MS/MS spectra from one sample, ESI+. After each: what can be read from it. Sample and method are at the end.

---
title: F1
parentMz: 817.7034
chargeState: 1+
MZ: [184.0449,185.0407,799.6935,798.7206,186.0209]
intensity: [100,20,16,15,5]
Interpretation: Best ion formula, uncertain: C47H96N2O6P+. The selected precursor is its M+2 isotope peak. Elutes at 24.0 min.

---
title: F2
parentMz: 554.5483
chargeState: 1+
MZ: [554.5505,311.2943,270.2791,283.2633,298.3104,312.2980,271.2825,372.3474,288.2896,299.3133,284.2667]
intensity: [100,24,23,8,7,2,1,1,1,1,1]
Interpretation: Best ion formula, uncertain: C35H72NO3+. This scan alone may not settle the call. Estimated probability 0.87. Elutes at 24.1 min.
Fragment ions: m/z 270.2791 C17H36NO+; m/z 283.2633 C18H35O2+; m/z 298.3104 C19H40NO+; m/z 311.2943 C20H39O2+; m/z 554.5505 precursor

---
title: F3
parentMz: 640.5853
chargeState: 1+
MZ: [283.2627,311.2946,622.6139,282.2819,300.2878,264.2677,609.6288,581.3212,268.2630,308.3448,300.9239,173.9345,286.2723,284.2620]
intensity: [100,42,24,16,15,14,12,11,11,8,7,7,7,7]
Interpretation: Best ion formula, uncertain: C39H78NO5+. Elutes at 24.1 min.
Fragment ions: m/z 264.2677 C18H34N+; m/z 268.2630 C17H34NO+; m/z 283.2627 C18H35O2+; m/z 311.2946 C20H39O2+

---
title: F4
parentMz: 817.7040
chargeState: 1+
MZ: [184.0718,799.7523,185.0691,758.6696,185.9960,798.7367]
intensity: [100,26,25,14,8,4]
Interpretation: Best ion formula, uncertain: C47H96N2O6P+. The selected precursor is its M+2 isotope peak. Elutes at 24.1 min.

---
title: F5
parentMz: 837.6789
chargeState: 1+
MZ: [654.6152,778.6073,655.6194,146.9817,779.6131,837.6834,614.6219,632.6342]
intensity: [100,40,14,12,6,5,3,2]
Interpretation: Probably SM 42:1;O2, C47H95N2O6P, as [M+Na]+. Estimated probability 0.82. Elutes at 24.2 min.
Fragment ions: m/z 146.9817 C2H5NaO4P+; m/z 778.6073 C44H86NNaO6P+; m/z 837.6834 precursor

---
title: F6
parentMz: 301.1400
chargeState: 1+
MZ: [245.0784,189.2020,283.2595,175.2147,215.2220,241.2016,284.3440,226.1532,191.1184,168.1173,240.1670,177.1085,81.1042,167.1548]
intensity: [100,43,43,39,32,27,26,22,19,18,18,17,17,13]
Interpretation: Best ion formula, uncertain: C16H22NaO4+. Elutes at 24.2 min.

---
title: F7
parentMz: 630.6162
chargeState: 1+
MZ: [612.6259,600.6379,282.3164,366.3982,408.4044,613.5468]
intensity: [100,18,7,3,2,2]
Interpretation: Composition C42H80NO2+; not identified further. This scan alone may not settle the call. Some main peaks are unassigned, so the spectrum may be mixed. Elutes at 24.2 min.

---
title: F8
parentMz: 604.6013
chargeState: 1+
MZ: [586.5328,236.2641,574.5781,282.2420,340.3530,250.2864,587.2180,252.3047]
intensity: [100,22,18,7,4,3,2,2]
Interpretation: Best ion formula, uncertain: C40H78NO2+. This scan alone may not settle the call. Some main peaks are unassigned, so the spectrum may be mixed. Elutes at 24.3 min.

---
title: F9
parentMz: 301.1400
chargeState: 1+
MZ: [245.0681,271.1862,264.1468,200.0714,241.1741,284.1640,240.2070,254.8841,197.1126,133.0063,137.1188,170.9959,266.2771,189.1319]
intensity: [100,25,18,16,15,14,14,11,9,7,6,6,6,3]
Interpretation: Best ion formula, uncertain: C16H22NaO4+. This scan alone may not settle the call. Elutes at 24.4 min.

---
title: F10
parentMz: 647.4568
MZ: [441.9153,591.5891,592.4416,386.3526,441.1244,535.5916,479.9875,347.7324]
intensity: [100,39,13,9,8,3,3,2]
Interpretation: Composition C42H64O3P+; not identified further. This scan alone may not settle the call. Some main peaks are unassigned, so the spectrum may be mixed. Elutes at 24.4 min.

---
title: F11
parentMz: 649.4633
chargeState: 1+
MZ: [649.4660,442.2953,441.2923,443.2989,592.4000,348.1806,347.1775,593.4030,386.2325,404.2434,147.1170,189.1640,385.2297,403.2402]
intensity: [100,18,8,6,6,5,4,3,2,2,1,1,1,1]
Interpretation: Best ion formula, uncertain: C42H64O3P+. The selected precursor is its M+2 isotope peak. Elutes at 24.5 min.

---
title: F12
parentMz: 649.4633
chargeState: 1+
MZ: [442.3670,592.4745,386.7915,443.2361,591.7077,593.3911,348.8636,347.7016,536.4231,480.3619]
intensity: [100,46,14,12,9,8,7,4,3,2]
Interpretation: Best ion formula, uncertain: C42H64O3P+. The selected precursor is its M+2 isotope peak. Elutes at 24.5 min.

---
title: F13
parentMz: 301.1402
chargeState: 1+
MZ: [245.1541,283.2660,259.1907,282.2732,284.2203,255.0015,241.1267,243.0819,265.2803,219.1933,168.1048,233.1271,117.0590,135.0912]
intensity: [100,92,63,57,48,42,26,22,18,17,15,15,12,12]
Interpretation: Best ion formula, uncertain: C16H22NaO4+. Elutes at 24.7 min.

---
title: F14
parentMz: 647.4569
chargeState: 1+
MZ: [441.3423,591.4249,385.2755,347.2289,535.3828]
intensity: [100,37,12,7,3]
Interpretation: Composition C42H64O3P+; not identified further. This scan alone may not settle the call. Some main peaks are unassigned, so the spectrum may be mixed. Elutes at 24.7 min.

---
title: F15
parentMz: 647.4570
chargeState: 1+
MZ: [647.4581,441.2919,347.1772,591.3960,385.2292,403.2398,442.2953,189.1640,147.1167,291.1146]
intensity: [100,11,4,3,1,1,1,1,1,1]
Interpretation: Tentatively Irgafos 168, CC(C)(C)c1ccc(OP(Oc2ccc(C(C)(C)C)cc2C(C)(C)C)Oc2ccc(C(C)(C)C)cc2C(C)(C)C)c(C(C)(C)C)c1 (C42H63O3P, [M+H]+). Likely class: Benzene and substituted derivatives. Estimated probability 0.61. Elutes at 24.9 min.
Fragment ions: m/z 147.1167 C11H15+; m/z 189.1640 C14H21+; m/z 291.1146 C16H20O3P+; m/z 347.1772 C20H28O3P+; m/z 403.2398 C24H36O3P+; m/z 591.3960 C38H56O3P+; m/z 647.4581 precursor
Structure candidates for C42H63O3P [M+H]+, most likely first: Irgafos 168, CC(C)(C)c1ccc(OP(Oc2ccc(C(C)(C)C)cc2C(C)(C)C)Oc2ccc(C(C)(C)C)cc2C(C)(C)C)c(C(C)(C)C)c1: 61%; tris(3,5-ditert-butylphenyl) phosphite, CC(C)(C)c1cc(OP(Oc2cc(C(C)(C)C)cc(C(C)(C)C)c2)Oc2cc(C(C)(C)C)cc(C(C)(C)C)c2)cc(C(C)(C)C)c1: 7%; not listed: 32%

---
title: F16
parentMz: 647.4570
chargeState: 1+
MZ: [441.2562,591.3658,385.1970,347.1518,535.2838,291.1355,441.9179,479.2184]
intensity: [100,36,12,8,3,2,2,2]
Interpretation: Tentatively Irgafos 168, CC(C)(C)c1ccc(OP(Oc2ccc(C(C)(C)C)cc2C(C)(C)C)Oc2ccc(C(C)(C)C)cc2C(C)(C)C)c(C(C)(C)C)c1 (C42H63O3P, [M+H]+). Likely class: Benzene and substituted derivatives. This scan alone may not settle the call. Estimated probability 0.57. Elutes at 24.9 min.
Fragment ions: m/z 441.2562 C27H38O3P+
Structure candidates for C42H63O3P [M+H]+, most likely first: Irgafos 168, CC(C)(C)c1ccc(OP(Oc2ccc(C(C)(C)C)cc2C(C)(C)C)Oc2ccc(C(C)(C)C)cc2C(C)(C)C)c(C(C)(C)C)c1: 57%; tris(3,5-ditert-butylphenyl) phosphite, CC(C)(C)c1cc(OP(Oc2cc(C(C)(C)C)cc(C(C)(C)C)c2)Oc2cc(C(C)(C)C)cc(C(C)(C)C)c2)cc(C(C)(C)C)c1: 6%; not listed: 37%

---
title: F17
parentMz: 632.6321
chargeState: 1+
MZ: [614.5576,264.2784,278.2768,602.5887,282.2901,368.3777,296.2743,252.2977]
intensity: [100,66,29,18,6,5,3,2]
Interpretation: Best ion formula, uncertain: C42H82NO2+. This scan alone may not settle the call. Some main peaks are unassigned, so the spectrum may be mixed. Elutes at 25.0 min.

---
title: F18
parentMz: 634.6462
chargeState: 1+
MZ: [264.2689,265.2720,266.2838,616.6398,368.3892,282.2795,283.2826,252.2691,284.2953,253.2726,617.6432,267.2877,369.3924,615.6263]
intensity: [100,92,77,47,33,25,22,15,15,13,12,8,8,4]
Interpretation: Likely inorganic or metal-containing ion. This scan alone may not settle the call. Estimated probability 0.78. Elutes at 25.1 min.

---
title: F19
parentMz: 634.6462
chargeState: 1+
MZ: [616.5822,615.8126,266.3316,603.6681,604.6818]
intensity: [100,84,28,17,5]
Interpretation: Likely inorganic or metal-containing ion. Estimated probability 0.65. Elutes at 25.1 min.

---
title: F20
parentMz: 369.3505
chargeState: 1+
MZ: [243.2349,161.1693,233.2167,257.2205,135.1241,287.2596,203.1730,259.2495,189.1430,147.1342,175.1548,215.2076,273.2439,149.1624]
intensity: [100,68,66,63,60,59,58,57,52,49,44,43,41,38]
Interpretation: Best ion formula, uncertain: C27H45+. This scan alone may not settle the call. Some main peaks are unassigned, so the spectrum may be mixed. Elutes at 25.1 min.

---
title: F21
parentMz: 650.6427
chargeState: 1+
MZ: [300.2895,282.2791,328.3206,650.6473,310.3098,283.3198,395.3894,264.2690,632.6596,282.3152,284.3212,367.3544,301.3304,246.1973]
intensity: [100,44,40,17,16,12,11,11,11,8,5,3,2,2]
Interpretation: Likely formula C42H85NO4 ([M+H-H2O]+, ion C42H84NO3+). Likely class: Sphingolipids. Estimated probability 0.78. Elutes at 25.2 min.
Fragment ions: m/z 264.2690 C18H34N+; m/z 282.2791 C18H36NO+; m/z 282.3152 C19H40N+; m/z 300.2895 C18H38NO2+; m/z 310.3098 C20H40NO+; m/z 328.3206 C20H42NO2+; m/z 395.3894 C26H51O2+; m/z 650.6473 precursor

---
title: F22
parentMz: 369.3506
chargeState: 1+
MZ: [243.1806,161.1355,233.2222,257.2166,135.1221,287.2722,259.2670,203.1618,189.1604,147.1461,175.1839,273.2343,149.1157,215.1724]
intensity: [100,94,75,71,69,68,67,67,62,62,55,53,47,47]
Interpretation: Best ion formula, uncertain: C27H45+. This scan alone may not settle the call. Some main peaks are unassigned, so the spectrum may be mixed. Elutes at 25.3 min.

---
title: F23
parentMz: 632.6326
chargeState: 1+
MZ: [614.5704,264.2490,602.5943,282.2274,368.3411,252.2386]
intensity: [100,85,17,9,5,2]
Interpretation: Composition C42H82NO2+; not identified further. This scan alone may not settle the call. Some main peaks are unassigned, so the spectrum may be mixed. Elutes at 25.3 min.

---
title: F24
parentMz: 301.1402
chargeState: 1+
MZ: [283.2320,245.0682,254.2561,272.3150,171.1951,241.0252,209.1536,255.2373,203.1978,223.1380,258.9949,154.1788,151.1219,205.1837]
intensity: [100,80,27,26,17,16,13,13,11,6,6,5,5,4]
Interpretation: Composition C16H22NaO4+; not identified further. Another ion of the same compound would help confirm this. Elutes at 25.4 min.

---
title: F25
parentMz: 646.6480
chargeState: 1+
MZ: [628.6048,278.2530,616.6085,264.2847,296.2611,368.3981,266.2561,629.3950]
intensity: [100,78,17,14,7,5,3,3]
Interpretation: Composition C43H84NO2+; not identified further. This scan alone may not settle the call. Some main peaks are unassigned, so the spectrum may be mixed. Elutes at 25.4 min.

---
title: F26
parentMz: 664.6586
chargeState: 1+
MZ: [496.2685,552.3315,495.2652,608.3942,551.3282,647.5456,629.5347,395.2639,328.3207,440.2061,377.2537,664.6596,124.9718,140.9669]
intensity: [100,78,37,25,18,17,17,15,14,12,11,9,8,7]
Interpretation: Best ion formula, uncertain: C43H86NO3+. Some main peaks are unassigned, so the spectrum may be mixed. Elutes at 25.4 min.

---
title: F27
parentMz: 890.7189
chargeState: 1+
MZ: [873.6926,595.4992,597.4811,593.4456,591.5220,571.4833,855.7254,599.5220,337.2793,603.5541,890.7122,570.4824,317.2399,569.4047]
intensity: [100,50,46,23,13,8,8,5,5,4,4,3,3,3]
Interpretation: Best ion formula, uncertain: C57H96NO6+. Elutes at 25.5 min.

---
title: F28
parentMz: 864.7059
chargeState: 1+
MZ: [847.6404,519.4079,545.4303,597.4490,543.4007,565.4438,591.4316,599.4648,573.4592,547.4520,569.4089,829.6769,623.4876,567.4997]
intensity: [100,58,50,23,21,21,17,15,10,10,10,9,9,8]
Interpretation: Best ion formula, uncertain: C55H94NO6+. Elutes at 25.7 min.

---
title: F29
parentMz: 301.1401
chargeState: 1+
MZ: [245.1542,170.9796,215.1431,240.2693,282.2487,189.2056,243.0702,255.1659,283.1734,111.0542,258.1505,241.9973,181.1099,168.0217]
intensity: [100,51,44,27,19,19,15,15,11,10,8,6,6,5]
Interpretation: Best ion formula, uncertain: C16H22NaO4+. This scan alone may not settle the call. Elutes at 25.7 min.

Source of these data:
Organism: Homo sapiens
Run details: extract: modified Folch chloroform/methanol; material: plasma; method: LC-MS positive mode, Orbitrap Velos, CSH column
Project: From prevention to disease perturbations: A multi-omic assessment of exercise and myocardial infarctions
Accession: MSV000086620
